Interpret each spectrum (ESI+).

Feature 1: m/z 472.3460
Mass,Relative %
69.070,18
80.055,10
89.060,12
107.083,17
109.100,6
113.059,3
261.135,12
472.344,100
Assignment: Ion formula probably C29H46NO4+. Retention time: 3.3 min.
Peak assignments: m/z 69.070 C5H9+ | m/z 109.100 C8H13+ | m/z 113.059 C6H9O2+ | m/z 261.135 C15H19NO3+• | m/z 472.344 precursor

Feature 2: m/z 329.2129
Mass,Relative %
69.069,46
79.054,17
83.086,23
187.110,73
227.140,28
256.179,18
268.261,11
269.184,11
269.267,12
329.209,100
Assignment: Ion formula probably C21H29O3+. Retention time: 3.3 min.

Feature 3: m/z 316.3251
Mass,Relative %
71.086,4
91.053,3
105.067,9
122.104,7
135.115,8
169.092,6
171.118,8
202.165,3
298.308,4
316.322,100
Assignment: Small ions: 71.086 C5H11+. Retention time: 3.3 min.

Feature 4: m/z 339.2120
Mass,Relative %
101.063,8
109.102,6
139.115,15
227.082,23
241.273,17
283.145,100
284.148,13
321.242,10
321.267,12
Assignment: Precursor loses C4H8 to 283.145. Small ions: 109.102 C8H13+. Retention time: 3.3 min.

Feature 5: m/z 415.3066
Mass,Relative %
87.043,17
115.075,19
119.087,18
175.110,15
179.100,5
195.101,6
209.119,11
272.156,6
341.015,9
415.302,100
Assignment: The ion is C21H44NaO6+. Another ion of the same compound would help confirm this. Retention time: 3.4 min.

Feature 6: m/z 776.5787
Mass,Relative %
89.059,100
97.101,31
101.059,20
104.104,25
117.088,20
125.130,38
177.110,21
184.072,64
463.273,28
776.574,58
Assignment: Small ions: 97.101 C7H13+, 89.059 C4H9O2+. Retention time: 3.4 min.

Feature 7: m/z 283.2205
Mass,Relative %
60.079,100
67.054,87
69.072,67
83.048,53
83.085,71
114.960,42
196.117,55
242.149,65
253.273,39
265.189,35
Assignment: Small ions: 83.085 C6H11+, 67.054 C5H7+. Retention time: 3.5 min.

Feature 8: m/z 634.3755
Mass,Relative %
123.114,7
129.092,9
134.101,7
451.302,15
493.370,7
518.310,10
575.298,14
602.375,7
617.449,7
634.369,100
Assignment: Candidate ion formulas, none certain: C29H58NNaO10P+ (score 0.19, explains 76%). Precursor loses C3H9N to 575.298. Retention time: 3.6 min.

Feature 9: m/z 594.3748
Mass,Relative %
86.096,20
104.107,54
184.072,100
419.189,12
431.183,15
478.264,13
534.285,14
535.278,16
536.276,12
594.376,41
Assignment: Small ions: 104.107 C5H14NO+, 86.096 C5H12N+. Retention time: 3.6 min.

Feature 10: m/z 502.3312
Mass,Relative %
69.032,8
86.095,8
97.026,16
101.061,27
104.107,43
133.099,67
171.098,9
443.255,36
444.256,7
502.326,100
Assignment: Ion formula probably C24H50NNaO6P+. Retention time: 3.6 min.
Peak assignments: m/z 97.026 C3H6NaO2+ | m/z 101.061 C5H9O2+ | m/z 104.107 C5H14NO+ | m/z 443.255 C21H41NaO6P+ (C3H9N lost) | m/z 502.326 precursor

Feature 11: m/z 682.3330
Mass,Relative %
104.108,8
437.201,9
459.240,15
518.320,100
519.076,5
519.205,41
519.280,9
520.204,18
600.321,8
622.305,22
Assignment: Precursor loses C2H4O2 to 622.305. Small ions: 104.108 C5H14NO+. Retention time: 3.6 min.

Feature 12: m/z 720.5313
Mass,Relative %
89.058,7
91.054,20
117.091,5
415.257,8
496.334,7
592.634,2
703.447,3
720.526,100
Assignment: Ion formula probably C38H74NO11+. Another ion of the same compound would help confirm this. Retention time: 3.6 min.
Peak assignments: m/z 91.054 C7H7+ | m/z 117.091 C6H13O2+ | m/z 415.257 C21H37NO7+• | m/z 720.526 precursor

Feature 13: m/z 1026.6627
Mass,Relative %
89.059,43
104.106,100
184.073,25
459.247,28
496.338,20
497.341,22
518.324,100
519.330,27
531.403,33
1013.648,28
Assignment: Small ions: 104.106 C5H14NO+, 89.059 C4H9O2+. Retention time: 3.7 min.

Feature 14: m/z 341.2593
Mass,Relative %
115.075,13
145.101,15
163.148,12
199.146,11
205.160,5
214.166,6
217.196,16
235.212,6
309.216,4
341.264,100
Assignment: Small ions: 163.148 C12H19+, 145.101 C11H13+. Retention time: 3.7 min.

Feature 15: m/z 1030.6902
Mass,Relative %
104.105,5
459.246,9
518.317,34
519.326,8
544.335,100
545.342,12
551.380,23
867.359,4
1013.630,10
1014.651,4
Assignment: Ion formula probably C48H103N3NaO14P2+. Another ion of the same compound would help confirm this. Much of the strong signal is not assigned to this ion. Retention time: 3.7 min.

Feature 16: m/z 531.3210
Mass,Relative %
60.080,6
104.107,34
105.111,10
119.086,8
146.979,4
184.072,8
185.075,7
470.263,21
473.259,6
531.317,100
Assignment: Ion formula probably C24H49N2NaO7P+. Another ion of the same compound would help confirm this. Retention time: 3.8 min.
Peak assignments: m/z 60.080 C3H10N+ | m/z 104.107 C5H14NO+ | m/z 119.086 C9H11+ | m/z 470.263 C22H42NNaO6P+ (C2H7NO lost) | m/z 531.317 precursor

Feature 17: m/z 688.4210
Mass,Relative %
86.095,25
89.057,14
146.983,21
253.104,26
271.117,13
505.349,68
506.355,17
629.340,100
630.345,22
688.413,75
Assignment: A weak lead: PC 25:1;O2, C33H64NO10P, [M+Na]+. Retention time: 3.9 min.
Peak assignments: m/z 253.104 C11H18NaO5+ | m/z 271.117 C13H19O6+ | m/z 629.340 C30H55NaO10P+ (C3H9N lost) | m/z 688.413 precursor

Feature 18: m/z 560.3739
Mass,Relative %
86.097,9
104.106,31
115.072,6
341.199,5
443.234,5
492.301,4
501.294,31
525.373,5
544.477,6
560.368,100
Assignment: A weak lead: LPC 19:0, C27H56NO7P, [M+Na]+. Retention time: 3.9 min.
Peak assignments: m/z 86.097 C5H12N+ | m/z 104.106 C5H14NO+ | m/z 501.294 C24H47NaO7P+ (C3H9N lost) | m/z 560.368 precursor

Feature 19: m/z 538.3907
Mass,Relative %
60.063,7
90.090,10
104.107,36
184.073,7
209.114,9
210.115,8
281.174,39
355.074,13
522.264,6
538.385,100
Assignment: Ion formula probably C27H57NO7P+. Retention time: 3.9 min.
Peak assignments: m/z 90.090 C4H12NO+ | m/z 104.107 C5H14NO+ | m/z 184.073 C5H15NO4P+ | m/z 281.174 C16H25O4+ | m/z 538.385 precursor

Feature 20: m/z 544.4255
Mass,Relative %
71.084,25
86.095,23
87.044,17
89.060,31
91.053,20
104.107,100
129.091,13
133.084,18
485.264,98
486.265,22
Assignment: Small ions: 104.107 C5H14NO+, 89.060 C4H9O2+, 87.044 C4H7O2+, 86.095 C5H12N+. Retention time: 3.9 min.

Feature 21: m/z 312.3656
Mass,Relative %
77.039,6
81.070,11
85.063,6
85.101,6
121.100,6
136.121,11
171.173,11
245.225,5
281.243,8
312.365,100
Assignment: Small ions: 85.101 C6H13+, 81.070 C6H9+, 77.039 C6H5+. Retention time: 4.0 min.

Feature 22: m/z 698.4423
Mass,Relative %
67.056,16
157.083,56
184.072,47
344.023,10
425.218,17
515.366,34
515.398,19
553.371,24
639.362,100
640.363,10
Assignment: Ion formula probably C35H66NNaO9P+. Retention time: 4.0 min.
Peak assignments: m/z 157.083 C6H14NaO3+ | m/z 515.366 C32H52O3P+ (C3H14NNaO6 lost) | m/z 639.362 C32H57NaO9P+ (C3H9N lost)

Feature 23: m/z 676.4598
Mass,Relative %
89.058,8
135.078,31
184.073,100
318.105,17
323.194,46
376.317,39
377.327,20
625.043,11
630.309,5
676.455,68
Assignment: Ion formula probably C35H67NO9P+. Retention time: 4.0 min.
Peak assignments: m/z 184.073 C5H15NO4P+ | m/z 377.327 C21H45O5+ | m/z 676.455 precursor

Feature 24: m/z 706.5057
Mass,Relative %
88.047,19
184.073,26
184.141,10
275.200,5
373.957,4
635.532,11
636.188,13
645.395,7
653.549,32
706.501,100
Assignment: Ion formula probably C37H73NO9P+. Retention time: 4.0 min.

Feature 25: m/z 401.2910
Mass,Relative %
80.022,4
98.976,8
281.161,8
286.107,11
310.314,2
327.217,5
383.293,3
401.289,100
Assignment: Ion formula probably C20H42NaO6+. Another ion of the same compound would help confirm this. Retention time: 4.1 min.

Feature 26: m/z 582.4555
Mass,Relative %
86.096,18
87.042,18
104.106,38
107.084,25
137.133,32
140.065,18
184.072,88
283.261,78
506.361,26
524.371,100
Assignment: Small ions: 137.133 C10H17+, 104.106 C5H14NO+, 86.096 C5H12N+. Retention time: 4.2 min.

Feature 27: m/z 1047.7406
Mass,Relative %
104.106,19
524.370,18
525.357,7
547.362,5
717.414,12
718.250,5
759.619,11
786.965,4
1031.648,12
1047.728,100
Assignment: Ion formula probably C52H109N2O14P2+. A better scan would help confirm this. Retention time: 4.2 min.

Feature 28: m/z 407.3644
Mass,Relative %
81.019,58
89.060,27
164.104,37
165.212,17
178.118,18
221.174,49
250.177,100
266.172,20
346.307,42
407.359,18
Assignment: Ion formula probably C23H48N2NaO2+. Another ion of the same compound would help confirm this. Retention time: 4.2 min.
Peak assignments: m/z 164.104 C8H15NNaO+ | m/z 250.177 C13H25NNaO2+ (C10H23N lost) | m/z 346.307 C21H41NNaO+ (C2H7NO lost) | m/z 407.359 precursor

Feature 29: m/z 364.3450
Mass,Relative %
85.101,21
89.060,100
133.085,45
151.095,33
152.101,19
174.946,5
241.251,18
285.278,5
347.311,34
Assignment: [M+NH4]+ of C20H42O4; a weak lead is 2-[2-(2-tetradecoxyethoxy)ethoxy]ethanol, CCCCCCCCCCCCCCOCCOCCOCCO or something close to it. Likely class: Organooxygen compounds. Retention time: 4.3 min.
Possible structures for C20H42O4 [M+NH4]+ (probability): 2-[2-(2-tetradecoxyethoxy)ethoxy]ethanol, CCCCCCCCCCCCCCOCCOCCOCCO 59% | something else 41%
Peak assignments: m/z 85.101 C6H13+ | m/z 285.278 C18H37O2+ (C2H9NO2 lost)

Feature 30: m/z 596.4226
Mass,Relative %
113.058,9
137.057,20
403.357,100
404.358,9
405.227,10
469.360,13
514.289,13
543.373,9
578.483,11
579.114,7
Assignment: Ion C33H58NO8+, likely [M+NH4]+ of C33H54O8; structure open. A better scan would help confirm this. Retention time: 4.3 min.
Peak assignments: m/z 403.357 C27H47O2+ (C6H11NO6 lost)

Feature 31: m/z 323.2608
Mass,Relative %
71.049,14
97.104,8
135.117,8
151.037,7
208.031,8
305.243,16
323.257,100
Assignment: Ion formula probably C20H35O3+. Retention time: 4.3 min.

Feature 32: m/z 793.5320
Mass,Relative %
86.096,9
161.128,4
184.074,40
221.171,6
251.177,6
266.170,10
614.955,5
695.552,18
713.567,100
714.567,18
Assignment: Precursor loses SO3 to 713.567. Small ions: 86.096 C5H12N+. Retention time: 4.4 min.

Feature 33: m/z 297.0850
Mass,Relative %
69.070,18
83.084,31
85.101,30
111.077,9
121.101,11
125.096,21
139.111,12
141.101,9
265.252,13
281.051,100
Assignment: Small ions: 85.101 C6H13+, 83.084 C6H11+, 69.070 C5H9+. Retention time: 4.5 min.

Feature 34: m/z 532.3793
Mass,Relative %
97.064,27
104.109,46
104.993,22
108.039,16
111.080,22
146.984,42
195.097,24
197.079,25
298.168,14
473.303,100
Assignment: Ion formula probably C26H56NNaO6P+. Retention time: 4.5 min.

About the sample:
Instrument: 6560 Q-TOF LC/MS
Study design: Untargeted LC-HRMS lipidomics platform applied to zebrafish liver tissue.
Run type: pooled QC
Title: Lipidomics of zebrafish liver tissues
